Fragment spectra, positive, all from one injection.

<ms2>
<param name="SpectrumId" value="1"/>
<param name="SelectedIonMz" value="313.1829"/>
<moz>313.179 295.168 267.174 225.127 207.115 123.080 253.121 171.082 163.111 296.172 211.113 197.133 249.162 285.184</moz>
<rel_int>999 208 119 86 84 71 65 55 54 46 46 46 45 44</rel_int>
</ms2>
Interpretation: Tentative composition C20H25O3+. tR 547 s.
Annotated peaks: 313.179 precursor; 285.184 C19H25O2+ (loss of CO); 267.174 C19H23O+ (loss of CH2O2); 253.121 C17H17O2+ (loss of C3H8O); 249.162 C19H21+ (loss of CH2O2 + H2O); 225.127 C16H17O+ (loss of C4H8O2); 211.113 C15H15O+; 207.115 C16H15+; 197.133 C15H17+; 171.082 C12H11O+; 163.111 C11H15O+; 123.080 C8H11O+

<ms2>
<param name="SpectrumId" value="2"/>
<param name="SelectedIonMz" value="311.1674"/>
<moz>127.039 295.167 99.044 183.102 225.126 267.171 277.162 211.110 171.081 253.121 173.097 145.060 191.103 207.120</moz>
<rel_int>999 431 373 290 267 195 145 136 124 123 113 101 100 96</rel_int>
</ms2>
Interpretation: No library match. Candidate ion formulas, none certain: C20H23O3+, score 0.12. tR 535 s.

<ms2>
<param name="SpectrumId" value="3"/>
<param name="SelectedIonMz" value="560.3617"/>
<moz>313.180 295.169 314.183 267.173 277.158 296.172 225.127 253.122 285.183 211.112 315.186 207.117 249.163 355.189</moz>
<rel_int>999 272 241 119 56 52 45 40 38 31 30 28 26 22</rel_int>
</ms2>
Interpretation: Tentative composition C32H50NO7+. tR 543 s.
Annotated peaks: 313.180 C20H25O3+; 277.158 C20H21O+; 267.173 C19H23O+; 225.127 C16H17O+

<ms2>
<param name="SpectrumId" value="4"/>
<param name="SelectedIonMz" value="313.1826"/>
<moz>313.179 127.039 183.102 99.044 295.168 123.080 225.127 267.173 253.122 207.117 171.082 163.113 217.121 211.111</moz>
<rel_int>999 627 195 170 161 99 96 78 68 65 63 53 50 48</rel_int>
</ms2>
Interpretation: Tentative composition C20H25O3+. tR 526 s.
Annotated peaks: 313.179 precursor; 267.173 C19H23O+ (loss of CH2O2); 253.122 C17H17O2+ (loss of C3H8O); 225.127 C16H17O+ (loss of C4H8O2); 217.121 C14H17O2+ (loss of C6H8O); 211.111 C15H15O+; 207.117 C16H15+; 183.102 C10H15O3+; 171.082 C12H11O+; 163.113 C11H15O+; 127.039 C6H7O3+; 123.080 C8H11O+; 99.044 C5H7O2+

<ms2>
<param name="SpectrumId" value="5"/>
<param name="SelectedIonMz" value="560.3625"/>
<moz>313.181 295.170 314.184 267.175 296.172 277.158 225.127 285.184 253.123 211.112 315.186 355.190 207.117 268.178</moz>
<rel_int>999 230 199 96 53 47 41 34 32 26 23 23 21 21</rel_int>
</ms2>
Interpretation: Tentative composition C32H50NO7+. tR 546 s.
Annotated peaks: 313.181 C20H25O3+; 277.158 C20H21O+; 267.175 C19H23O+; 225.127 C16H17O+

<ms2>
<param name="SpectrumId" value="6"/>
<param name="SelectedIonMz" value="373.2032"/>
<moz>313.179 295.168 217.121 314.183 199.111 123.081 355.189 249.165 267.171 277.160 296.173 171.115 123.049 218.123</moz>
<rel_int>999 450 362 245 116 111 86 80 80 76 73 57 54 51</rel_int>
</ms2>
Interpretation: Likely formula C22H28O5 ([M+H]+, ion C22H29O5+). tR 529 s.
Annotated peaks: 355.189 C22H27O4+ (loss of H2O); 313.179 C20H25O3+ (loss of C2H4O2); 277.160 C20H21O+ (loss of C2H8O4); 267.171 C19H23O+; 249.165 C19H21+; 217.121 C14H17O2+; 199.111 C14H15O+; 171.115 C13H15+; 123.081 C8H11O+

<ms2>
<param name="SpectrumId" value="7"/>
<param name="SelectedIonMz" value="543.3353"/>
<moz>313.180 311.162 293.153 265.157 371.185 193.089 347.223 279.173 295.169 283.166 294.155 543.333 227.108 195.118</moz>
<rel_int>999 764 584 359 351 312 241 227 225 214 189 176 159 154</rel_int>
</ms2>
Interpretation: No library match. Formula: undetermined. tR 542 s.

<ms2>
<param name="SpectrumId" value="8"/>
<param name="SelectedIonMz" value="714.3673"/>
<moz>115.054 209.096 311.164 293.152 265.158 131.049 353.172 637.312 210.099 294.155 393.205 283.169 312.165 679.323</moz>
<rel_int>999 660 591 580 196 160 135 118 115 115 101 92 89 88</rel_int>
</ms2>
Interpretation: Likely formula C42H48O9 ([M+NH4]+, ion C42H52NO9+). tR 544 s.
Annotated peaks: 679.323 C42H47O8+ (loss of H2O + NH3); 637.312 C40H45O7+ (loss of C2H7NO2); 393.205 C25H29O4+; 353.172 C22H25O4+; 311.164 C20H23O3+; 293.152 C20H21O2+; 283.169 C19H23O2+; 265.158 C19H21O+; 209.096 C15H13O+; 131.049 C9H7O+; 115.054 C9H7+

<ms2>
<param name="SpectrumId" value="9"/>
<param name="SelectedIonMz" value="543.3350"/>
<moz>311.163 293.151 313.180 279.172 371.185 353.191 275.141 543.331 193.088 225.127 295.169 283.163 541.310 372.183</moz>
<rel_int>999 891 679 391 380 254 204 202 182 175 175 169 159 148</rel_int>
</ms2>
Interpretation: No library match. Formula: undetermined. tR 540 s.

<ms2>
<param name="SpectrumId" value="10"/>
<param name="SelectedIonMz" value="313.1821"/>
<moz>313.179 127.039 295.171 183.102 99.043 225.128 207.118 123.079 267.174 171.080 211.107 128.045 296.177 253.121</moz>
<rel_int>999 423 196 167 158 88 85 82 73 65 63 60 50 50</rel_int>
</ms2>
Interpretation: Tentative composition C20H25O3+. tR 536 s.
Annotated peaks: 313.179 precursor; 267.174 C19H23O+ (loss of CH2O2); 253.121 C17H17O2+ (loss of C3H8O); 225.128 C16H17O+ (loss of C4H8O2); 207.118 C16H15+; 183.102 C10H15O3+; 171.080 C12H11O+; 127.039 C6H7O3+; 123.079 C8H11O+; 99.043 C5H7O2+

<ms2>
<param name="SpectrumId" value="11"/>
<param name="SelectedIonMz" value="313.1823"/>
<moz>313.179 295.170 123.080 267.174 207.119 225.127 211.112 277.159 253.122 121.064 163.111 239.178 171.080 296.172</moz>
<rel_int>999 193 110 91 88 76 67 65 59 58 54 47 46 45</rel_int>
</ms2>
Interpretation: Tentative composition C20H25O3+. tR 546 s.
Annotated peaks: 313.179 precursor; 277.159 C20H21O+ (loss of 2 H2O); 267.174 C19H23O+ (loss of CH2O2); 253.122 C17H17O2+ (loss of C3H8O); 239.178 C18H23+ (loss of C2H2O3); 225.127 C16H17O+ (loss of C4H8O2); 211.112 C15H15O+; 207.119 C16H15+; 171.080 C12H11O+; 163.111 C11H15O+; 123.080 C8H11O+; 121.064 C8H9O+

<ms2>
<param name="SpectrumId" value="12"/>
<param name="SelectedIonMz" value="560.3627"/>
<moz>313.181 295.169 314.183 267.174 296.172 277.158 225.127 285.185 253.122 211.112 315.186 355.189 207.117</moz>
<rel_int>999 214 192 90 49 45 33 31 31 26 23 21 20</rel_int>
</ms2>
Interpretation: Tentative composition C32H50NO7+. tR 547 s.
Annotated peaks: 313.181 C20H25O3+; 277.158 C20H21O+; 267.174 C19H23O+

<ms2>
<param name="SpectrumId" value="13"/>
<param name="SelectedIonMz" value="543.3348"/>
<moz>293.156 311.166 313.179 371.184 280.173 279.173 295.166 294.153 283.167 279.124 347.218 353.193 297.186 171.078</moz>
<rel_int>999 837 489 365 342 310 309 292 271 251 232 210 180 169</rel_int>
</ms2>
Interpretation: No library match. Formula: undetermined. tR 539 s.

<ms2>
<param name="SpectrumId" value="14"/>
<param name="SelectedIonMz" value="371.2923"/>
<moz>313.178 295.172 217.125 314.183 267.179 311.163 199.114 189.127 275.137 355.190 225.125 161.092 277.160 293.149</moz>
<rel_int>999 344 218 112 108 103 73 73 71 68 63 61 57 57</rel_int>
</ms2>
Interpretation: Tentative composition C20H39N2O4+. This scan alone may not settle the call. Much of the strong signal is not assigned to this ion. tR 532 s.

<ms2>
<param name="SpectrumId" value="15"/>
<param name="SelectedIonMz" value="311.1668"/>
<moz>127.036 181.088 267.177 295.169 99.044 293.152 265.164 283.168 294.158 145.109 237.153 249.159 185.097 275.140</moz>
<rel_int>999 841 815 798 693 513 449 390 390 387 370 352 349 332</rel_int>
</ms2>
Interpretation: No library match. Formula: undetermined. Losses from the precursor: CO2 to 267.177. tR 538 s.

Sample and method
Organism or sample type: Euphorbia abdelkuri
Mass spectrometer: Maxis II q-TOF
Preparation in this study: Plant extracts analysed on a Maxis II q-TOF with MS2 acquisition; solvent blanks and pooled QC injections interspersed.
Study: Various plant parts
